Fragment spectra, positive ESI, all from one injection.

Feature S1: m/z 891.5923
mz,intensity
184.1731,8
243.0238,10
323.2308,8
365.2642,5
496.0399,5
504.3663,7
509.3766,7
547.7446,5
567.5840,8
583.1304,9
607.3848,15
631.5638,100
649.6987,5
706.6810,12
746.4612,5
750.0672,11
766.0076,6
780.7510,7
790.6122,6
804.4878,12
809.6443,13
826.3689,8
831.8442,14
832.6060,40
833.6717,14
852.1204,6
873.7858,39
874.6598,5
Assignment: Tentatively the lipid PI 38:2 (C47H87O13P, [M+H]+). Much of the strong signal is not assigned to this ion. Retention time: 53.6 min.

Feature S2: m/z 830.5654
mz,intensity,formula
146.9816,27,C2H5NaO4P+
184.0731,9,
339.2888,1,
515.2517,1,
625.5181,14,
647.4998,100,
771.4922,43,C43H73NaO8P+ loss of C3H9N
830.5655,20,precursor
Assignment: Ion C46H82NNaO8P+, likely [M+Na]+ of C46H82NO8P; structure open. Likely class: Glycerophospholipids. Estimated probability 0.78. Retention time: 53.5 min.

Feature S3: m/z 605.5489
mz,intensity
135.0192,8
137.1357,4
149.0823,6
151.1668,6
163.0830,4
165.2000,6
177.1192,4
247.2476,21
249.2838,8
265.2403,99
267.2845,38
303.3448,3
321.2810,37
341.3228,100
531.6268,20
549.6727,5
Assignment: Composition C39H73O4+; not identified further. A better scan would help confirm this. Retention time: 53.6 min.

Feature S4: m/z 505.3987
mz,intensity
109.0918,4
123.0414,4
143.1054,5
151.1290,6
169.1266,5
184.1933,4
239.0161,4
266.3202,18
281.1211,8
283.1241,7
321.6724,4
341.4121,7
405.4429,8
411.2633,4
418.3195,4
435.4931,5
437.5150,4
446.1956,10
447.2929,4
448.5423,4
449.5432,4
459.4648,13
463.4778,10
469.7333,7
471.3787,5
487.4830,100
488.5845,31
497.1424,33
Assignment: Ion formula probably C30H53N2O4+. A better scan would help confirm this. Retention time: 53.9 min.

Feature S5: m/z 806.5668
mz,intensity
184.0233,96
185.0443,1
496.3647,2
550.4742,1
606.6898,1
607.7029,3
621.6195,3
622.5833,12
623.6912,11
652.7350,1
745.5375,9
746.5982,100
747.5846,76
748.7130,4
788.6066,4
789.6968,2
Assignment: Ion formula probably C46H81NO8P+. Retention time: 53.5 min.

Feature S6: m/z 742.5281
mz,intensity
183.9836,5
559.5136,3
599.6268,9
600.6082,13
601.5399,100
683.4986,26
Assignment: Ion formula probably C41H75NO8P+. The selected precursor is its M+2 isotope peak. Retention time: 53.7 min.

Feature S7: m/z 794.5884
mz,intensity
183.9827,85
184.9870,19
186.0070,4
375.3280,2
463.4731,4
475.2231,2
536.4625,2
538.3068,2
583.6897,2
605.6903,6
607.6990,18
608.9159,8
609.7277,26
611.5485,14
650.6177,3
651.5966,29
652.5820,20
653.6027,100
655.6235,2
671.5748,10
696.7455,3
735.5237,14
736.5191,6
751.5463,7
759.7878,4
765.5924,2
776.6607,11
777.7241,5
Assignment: Ion formula probably C42H85NO10P+. A better scan would help confirm this. Retention time: 53.4 min.

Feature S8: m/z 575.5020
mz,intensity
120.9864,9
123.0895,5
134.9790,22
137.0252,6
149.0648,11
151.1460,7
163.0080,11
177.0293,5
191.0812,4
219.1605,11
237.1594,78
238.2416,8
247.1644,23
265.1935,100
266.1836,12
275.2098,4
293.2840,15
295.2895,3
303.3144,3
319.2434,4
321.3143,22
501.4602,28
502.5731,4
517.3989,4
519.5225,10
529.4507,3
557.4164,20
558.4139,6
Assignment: Ion formula probably C37H67O4+. Retention time: 53.6 min.

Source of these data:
Organism or sample type: Homo sapiens
Instrument: LTQ Orbitrap Velos
Study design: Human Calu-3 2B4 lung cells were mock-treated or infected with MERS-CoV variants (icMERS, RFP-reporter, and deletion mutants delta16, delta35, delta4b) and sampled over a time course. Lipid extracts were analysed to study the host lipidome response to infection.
Sample: material: Calu-3 2B4 cells; time: 0 hours; method: lipidomics, positive mode; treatment: MERS-CoV delta35 mutant infection
Dataset: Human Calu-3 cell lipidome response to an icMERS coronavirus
